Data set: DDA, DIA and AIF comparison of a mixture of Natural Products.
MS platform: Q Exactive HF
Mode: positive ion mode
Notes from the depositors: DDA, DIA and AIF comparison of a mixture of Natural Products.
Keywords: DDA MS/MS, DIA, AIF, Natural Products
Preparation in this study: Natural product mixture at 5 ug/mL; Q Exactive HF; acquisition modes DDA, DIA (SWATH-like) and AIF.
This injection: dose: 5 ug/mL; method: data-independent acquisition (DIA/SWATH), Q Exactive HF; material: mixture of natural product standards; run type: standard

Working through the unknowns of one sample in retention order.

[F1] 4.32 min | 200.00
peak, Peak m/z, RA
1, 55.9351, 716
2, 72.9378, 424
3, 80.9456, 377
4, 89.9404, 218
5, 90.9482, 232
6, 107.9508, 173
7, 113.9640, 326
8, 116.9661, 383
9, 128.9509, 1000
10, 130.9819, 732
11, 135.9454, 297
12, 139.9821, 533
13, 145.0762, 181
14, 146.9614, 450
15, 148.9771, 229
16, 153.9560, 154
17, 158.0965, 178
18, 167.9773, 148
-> Reads as inorganic or metal-containing ion. (p = 0.80)

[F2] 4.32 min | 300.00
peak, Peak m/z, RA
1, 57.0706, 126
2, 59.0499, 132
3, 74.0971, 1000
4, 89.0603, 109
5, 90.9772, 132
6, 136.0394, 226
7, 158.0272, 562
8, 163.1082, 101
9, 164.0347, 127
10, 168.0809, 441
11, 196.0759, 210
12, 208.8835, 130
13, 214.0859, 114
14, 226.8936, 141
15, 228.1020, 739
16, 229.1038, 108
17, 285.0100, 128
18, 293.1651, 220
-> By mass alone: 89.0603 C4H9O2+, 74.0971 C4H12N+.

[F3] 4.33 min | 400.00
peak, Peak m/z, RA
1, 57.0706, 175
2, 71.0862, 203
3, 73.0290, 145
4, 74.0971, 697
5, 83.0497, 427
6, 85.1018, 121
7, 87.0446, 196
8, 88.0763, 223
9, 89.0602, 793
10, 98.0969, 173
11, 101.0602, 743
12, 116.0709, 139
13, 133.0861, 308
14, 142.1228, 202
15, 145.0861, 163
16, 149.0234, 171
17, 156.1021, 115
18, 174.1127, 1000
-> By mass alone: 174.1127 C8H16NO3+, 101.0602 C5H9O2+, 89.0602 C4H9O2+. Often a marker: 89.0602 (polyethylene glycol unit); isomers are possible.

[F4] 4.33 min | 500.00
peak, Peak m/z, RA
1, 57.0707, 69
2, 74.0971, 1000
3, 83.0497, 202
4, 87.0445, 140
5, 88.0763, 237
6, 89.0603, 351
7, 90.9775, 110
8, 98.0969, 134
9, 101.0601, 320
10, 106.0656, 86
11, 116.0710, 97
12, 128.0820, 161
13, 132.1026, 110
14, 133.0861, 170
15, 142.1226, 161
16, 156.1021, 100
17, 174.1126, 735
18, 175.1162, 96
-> By mass alone: 174.1126 C8H16NO3+, 89.0603 C4H9O2+, 74.0971 C4H12N+. Often a marker: 89.0603 (polyethylene glycol unit); isomers are possible.

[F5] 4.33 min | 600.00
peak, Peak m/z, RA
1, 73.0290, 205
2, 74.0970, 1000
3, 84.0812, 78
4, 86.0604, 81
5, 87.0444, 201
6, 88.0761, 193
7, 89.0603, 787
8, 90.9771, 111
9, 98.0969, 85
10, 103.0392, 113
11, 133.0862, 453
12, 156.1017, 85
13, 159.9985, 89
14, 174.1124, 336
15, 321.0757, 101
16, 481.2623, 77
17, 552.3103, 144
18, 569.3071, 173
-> By mass alone: 133.0862 C6H13O3+, 89.0603 C4H9O2+, 74.0970 C4H12N+. Often a marker: 133.0862 (polyethylene glycol unit), 89.0603 (polyethylene glycol unit); isomers are possible.

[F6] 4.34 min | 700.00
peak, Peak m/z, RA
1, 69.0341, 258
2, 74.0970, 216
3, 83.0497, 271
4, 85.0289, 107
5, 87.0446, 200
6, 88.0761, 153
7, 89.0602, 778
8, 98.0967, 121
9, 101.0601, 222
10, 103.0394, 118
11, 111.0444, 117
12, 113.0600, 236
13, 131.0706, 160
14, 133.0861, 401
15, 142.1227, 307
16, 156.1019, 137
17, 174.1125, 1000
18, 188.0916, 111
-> By mass alone: 174.1125 C8H16NO3+, 133.0861 C6H13O3+, 89.0602 C4H9O2+. Often a marker: 133.0861 (polyethylene glycol unit), 89.0602 (polyethylene glycol unit); isomers are possible.

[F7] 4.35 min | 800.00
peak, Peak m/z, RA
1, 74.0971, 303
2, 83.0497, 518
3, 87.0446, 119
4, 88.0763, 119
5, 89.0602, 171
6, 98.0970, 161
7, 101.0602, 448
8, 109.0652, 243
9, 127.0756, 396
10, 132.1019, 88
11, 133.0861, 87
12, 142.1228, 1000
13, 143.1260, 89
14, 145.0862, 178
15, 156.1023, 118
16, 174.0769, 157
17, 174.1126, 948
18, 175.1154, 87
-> By mass alone: 174.1126 C8H16NO3+, 142.1228 C8H16NO+, 83.0497 C5H7O+.

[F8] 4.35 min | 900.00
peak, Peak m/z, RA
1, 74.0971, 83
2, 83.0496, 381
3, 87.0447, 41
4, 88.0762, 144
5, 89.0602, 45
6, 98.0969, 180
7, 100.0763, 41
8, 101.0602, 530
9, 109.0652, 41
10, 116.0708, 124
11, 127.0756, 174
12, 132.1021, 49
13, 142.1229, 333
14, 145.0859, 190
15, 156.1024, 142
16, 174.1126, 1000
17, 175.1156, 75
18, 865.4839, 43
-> By mass alone: 174.1126 C8H16NO3+, 101.0602 C5H9O2+, 83.0496 C5H7O+.

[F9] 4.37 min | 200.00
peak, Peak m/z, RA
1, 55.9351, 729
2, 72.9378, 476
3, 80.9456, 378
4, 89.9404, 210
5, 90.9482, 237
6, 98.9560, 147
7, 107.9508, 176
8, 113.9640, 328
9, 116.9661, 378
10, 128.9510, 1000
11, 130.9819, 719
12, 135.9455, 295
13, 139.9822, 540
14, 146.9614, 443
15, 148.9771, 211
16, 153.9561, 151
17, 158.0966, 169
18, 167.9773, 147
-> Reads as inorganic or metal-containing ion. (p = 0.80)

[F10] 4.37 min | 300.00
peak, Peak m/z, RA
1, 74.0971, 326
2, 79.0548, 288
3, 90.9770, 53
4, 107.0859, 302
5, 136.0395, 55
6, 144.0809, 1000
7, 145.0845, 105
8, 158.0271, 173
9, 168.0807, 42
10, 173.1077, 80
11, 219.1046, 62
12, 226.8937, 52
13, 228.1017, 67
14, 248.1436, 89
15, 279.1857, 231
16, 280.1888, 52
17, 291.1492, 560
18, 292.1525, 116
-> By mass alone: 79.0548 C6H7+, 74.0971 C4H12N+.

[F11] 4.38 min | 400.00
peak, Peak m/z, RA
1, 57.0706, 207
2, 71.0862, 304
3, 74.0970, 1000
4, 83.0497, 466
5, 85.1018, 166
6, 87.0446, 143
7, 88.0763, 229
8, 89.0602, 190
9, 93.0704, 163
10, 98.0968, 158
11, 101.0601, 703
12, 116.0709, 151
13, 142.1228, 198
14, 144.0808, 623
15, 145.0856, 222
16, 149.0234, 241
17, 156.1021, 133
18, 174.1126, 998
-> By mass alone: 174.1126 C8H16NO3+, 101.0601 C5H9O2+, 74.0970 C4H12N+.

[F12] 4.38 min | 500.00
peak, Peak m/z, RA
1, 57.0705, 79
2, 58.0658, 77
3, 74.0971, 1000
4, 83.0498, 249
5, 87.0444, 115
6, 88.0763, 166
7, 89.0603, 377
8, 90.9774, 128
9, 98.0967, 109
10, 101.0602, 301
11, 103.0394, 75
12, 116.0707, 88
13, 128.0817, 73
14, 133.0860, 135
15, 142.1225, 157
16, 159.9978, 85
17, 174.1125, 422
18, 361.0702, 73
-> By mass alone: 174.1125 C8H16NO3+, 89.0603 C4H9O2+, 74.0971 C4H12N+. Often a marker: 89.0603 (polyethylene glycol unit); isomers are possible.

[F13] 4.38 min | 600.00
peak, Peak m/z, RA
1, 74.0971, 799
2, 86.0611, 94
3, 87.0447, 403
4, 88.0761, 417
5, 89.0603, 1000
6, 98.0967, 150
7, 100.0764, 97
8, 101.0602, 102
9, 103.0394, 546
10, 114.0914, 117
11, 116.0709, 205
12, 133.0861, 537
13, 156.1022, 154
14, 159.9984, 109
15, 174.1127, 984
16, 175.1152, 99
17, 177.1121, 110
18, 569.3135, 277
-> By mass alone: 174.1127 C8H16NO3+, 89.0603 C4H9O2+, 74.0971 C4H12N+. Often a marker: 89.0603 (polyethylene glycol unit); isomers are possible.

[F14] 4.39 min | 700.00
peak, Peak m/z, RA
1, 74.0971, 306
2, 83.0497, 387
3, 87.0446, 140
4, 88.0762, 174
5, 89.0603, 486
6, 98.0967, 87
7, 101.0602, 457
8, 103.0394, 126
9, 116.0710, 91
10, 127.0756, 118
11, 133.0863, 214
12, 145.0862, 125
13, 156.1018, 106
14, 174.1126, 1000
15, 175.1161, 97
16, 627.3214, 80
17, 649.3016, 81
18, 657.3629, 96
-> By mass alone: 174.1126 C8H16NO3+, 101.0602 C5H9O2+, 89.0603 C4H9O2+. Often a marker: 89.0603 (polyethylene glycol unit); isomers are possible.

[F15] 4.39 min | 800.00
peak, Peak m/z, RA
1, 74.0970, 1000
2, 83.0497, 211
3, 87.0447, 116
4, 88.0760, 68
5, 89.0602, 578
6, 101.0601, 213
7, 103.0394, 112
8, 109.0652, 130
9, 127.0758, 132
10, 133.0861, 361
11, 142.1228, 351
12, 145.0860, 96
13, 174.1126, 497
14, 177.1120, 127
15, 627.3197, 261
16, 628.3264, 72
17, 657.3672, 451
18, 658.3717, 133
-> By mass alone: 174.1126 C8H16NO3+, 89.0602 C4H9O2+, 74.0970 C4H12N+. Often a marker: 89.0602 (polyethylene glycol unit); isomers are possible.

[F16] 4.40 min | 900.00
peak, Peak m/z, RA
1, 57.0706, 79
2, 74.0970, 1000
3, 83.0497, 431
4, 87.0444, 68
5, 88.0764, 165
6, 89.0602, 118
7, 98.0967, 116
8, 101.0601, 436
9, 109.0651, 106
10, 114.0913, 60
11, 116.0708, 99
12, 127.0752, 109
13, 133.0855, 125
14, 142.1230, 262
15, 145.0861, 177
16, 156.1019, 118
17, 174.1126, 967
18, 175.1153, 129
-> By mass alone: 174.1126 C8H16NO3+, 101.0601 C5H9O2+, 74.0970 C4H12N+.

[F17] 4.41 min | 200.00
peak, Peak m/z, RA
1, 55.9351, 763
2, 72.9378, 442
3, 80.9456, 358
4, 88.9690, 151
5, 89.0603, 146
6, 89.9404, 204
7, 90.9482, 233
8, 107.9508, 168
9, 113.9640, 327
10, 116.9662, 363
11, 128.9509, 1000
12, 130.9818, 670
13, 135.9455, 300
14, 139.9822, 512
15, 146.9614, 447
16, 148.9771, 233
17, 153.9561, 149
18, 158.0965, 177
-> Reads as inorganic or metal-containing ion. (p = 0.80)

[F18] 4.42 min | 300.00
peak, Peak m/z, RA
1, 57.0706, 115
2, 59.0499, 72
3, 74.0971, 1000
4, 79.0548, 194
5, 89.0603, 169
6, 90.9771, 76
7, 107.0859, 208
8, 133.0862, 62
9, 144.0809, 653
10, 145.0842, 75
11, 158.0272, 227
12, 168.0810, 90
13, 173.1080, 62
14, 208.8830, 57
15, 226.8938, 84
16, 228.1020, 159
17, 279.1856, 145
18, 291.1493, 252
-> By mass alone: 89.0603 C4H9O2+, 79.0548 C6H7+, 74.0971 C4H12N+. Often a marker: 89.0603 (polyethylene glycol unit); isomers are possible.

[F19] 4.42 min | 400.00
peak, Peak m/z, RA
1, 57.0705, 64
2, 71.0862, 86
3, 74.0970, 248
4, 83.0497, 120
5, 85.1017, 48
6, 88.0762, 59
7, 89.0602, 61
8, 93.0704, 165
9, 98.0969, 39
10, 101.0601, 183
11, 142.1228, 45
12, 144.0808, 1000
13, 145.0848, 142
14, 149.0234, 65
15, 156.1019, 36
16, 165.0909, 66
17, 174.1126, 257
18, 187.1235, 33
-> By mass alone: 174.1126 C8H16NO3+, 144.0808 C10H10N+, 74.0970 C4H12N+.

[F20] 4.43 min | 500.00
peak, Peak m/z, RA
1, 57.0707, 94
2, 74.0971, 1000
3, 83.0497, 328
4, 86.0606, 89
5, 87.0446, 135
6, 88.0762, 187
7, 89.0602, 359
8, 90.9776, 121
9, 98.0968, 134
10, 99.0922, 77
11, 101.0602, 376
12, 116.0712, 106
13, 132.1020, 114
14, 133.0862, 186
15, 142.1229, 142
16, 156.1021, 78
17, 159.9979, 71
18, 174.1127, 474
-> By mass alone: 174.1127 C8H16NO3+, 101.0602 C5H9O2+, 74.0971 C4H12N+.

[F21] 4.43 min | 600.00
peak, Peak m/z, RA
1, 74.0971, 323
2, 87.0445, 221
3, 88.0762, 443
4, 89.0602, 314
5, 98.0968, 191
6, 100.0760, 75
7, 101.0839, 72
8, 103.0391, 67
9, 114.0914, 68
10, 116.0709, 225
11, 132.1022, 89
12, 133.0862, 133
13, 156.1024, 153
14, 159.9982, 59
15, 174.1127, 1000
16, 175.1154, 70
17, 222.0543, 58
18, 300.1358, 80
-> By mass alone: 174.1127 C8H16NO3+, 88.0762 C4H10NO+, 74.0971 C4H12N+.

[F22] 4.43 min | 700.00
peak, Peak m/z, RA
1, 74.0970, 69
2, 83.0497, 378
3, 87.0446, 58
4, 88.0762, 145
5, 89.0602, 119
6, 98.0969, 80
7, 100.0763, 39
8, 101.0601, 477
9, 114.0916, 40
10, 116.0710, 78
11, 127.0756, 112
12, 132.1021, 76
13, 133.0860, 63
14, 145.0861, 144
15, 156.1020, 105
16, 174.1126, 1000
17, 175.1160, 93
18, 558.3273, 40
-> By mass alone: 174.1126 C8H16NO3+, 101.0601 C5H9O2+, 83.0497 C5H7O+.

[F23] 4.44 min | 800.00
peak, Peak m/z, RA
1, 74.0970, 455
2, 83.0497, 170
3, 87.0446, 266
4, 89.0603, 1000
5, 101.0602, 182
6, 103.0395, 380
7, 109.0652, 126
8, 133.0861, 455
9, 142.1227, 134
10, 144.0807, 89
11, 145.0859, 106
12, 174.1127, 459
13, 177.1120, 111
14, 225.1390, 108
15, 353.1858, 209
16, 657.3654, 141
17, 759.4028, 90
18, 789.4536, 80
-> By mass alone: 174.1127 C8H16NO3+, 89.0603 C4H9O2+, 74.0970 C4H12N+. Often a marker: 89.0603 (polyethylene glycol unit); isomers are possible.

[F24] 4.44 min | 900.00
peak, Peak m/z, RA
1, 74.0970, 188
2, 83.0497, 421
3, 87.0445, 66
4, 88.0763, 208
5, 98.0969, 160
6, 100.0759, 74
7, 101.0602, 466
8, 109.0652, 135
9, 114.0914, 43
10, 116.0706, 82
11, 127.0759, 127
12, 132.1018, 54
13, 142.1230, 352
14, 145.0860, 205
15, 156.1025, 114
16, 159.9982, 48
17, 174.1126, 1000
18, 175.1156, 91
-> By mass alone: 174.1126 C8H16NO3+, 101.0602 C5H9O2+, 83.0497 C5H7O+.

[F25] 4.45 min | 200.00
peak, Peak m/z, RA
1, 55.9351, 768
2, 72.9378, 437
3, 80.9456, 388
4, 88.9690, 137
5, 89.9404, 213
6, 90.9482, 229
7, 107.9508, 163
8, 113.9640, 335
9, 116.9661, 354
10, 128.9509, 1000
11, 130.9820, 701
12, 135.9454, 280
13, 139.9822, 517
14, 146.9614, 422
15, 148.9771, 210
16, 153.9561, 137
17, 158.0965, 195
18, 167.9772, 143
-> Reads as inorganic or metal-containing ion. (p = 0.80)
